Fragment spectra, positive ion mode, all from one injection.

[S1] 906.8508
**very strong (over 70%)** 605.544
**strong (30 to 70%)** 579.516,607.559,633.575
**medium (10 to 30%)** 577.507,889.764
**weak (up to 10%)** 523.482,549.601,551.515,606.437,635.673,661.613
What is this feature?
Ion formula probably C57H112NO6+. A better scan would help confirm this. Some main peaks are unassigned, so the spectrum may be mixed. Elutes at 29.1 min.

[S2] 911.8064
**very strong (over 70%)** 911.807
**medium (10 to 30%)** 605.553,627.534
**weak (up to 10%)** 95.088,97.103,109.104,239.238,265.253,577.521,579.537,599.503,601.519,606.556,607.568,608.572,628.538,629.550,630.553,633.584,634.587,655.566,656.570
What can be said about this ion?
C57H108NaO6+; most likely C57H108O6 as [M+Na]+. No structure assigned. Class: Glycerolipids. Estimated probability 0.87. Elutes at 29.1 min.
Assigned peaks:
  m/z 911.807 C57H108NaO6+ precursor
  m/z 655.566 C41H76NaO4+
  m/z 633.584 C41H77O4+
  m/z 627.534 C39H72NaO4+
  m/z 607.568 C39H75O4+
  m/z 605.553 C39H73O4+
  m/z 599.503 C37H68NaO4+
  m/z 579.537 C37H71O4+
  m/z 577.521 C37H69O4+
  m/z 265.253 C18H33O+
  m/z 239.238 C16H31O+

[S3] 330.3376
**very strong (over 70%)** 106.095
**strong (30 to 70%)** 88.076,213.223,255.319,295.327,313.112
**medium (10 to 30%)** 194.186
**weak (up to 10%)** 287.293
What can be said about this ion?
Ion formula probably C20H44NO2+. Some main peaks are unassigned, so the spectrum may be mixed. Elutes at 29.2 min.

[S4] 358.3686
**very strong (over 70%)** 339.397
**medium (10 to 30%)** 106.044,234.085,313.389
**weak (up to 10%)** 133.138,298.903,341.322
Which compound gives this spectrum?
Ion formula probably C22H48NO2+. Elutes at 29.3 min.

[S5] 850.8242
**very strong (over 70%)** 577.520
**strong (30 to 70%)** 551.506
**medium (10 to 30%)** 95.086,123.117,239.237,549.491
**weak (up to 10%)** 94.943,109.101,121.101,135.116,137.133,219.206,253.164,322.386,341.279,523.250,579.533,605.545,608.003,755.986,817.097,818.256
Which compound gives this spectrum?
Ion formula probably C54H108NO5+. A better scan would help confirm this. Elutes at 29.3 min.

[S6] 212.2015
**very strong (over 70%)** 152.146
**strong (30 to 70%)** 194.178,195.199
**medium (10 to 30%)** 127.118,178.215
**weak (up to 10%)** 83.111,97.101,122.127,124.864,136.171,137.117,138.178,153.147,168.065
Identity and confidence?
C13H26NO+; most likely C13H25NO as [M+H]+. No structure assigned. Some main peaks are unassigned, so the spectrum may be mixed. Elutes at 29.4 min.

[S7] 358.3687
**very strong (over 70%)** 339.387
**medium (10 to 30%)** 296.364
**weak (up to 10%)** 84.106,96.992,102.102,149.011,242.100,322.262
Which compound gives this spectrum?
The ion is C22H48NO2+. Elutes at 29.4 min.

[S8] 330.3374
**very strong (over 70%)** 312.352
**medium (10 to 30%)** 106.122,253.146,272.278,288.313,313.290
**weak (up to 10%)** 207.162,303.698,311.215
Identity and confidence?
Ion formula probably C20H44NO2+. Some main peaks are unassigned, so the spectrum may be mixed. Elutes at 29.5 min.

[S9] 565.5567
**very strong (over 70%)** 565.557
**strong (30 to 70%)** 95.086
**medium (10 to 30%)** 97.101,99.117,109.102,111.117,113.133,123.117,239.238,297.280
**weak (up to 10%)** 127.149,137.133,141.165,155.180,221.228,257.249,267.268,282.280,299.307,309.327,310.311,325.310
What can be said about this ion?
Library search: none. Candidate ion formulas, none certain: C37H73O3+ (82% of fragment height). Top candidate: [M+H]+ of C37H72O3. If C37H73O3+: assigned ions: 325.310 C21H41O2+, 297.280 C19H37O2+, 267.268 C18H35O+, 257.249 C16H33O2+, 239.238 C16H31O+, 221.228 C16H29+, 155.180 C11H23+, 141.165 C10H21+, 137.133 C10H17+, 127.149 C9H19+, 123.117 C9H15+, 113.133 C8H17+, 111.117 C8H15+, 109.102 C8H13+, 99.117 C7H15+, 97.101 C7H13+, 95.086 C7H11+. Elutes at 29.5 min.

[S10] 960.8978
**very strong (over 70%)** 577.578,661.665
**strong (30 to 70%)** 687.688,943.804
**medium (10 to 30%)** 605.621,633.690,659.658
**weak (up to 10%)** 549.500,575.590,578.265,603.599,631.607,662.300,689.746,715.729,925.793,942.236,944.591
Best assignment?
The ion is C61H118NO6+. A better scan would help confirm this. Elutes at 29.5 min.

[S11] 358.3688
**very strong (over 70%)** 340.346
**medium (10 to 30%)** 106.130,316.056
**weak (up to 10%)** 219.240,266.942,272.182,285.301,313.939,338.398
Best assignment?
Ion formula probably C22H48NO2+. Some main peaks are unassigned, so the spectrum may be mixed. Elutes at 29.6 min.

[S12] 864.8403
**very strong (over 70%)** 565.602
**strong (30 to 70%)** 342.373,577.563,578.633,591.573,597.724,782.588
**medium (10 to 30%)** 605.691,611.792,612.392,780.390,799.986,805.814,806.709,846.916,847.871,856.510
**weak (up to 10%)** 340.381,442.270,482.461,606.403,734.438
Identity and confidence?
Ion formula probably C55H110NO5+. Elutes at 29.6 min.

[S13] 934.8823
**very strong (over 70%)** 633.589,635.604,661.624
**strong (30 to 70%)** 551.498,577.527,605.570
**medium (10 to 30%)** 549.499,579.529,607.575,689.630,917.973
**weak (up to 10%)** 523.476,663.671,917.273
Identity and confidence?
The ion is C59H116NO6+. Elutes at 29.6 min.

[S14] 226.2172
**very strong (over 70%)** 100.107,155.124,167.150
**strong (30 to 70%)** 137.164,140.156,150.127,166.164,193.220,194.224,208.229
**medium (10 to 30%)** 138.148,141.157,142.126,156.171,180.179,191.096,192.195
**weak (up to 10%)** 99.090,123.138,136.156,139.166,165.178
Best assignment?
Ion formula probably C14H28NO+. A better scan would help confirm this. Some main peaks are unassigned, so the spectrum may be mixed. Elutes at 29.7 min.

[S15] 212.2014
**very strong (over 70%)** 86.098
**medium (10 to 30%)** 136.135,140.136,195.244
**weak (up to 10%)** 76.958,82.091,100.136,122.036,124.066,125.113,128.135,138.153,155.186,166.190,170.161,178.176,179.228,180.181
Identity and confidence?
Ion formula probably C13H26NO+. Some main peaks are unassigned, so the spectrum may be mixed. Elutes at 29.7 min.

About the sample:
Sample origin: Homo sapiens
MS platform: LTQ Orbitrap Velos
Time: 48 h
Material: cells
Strain: HEK293T
Dataset: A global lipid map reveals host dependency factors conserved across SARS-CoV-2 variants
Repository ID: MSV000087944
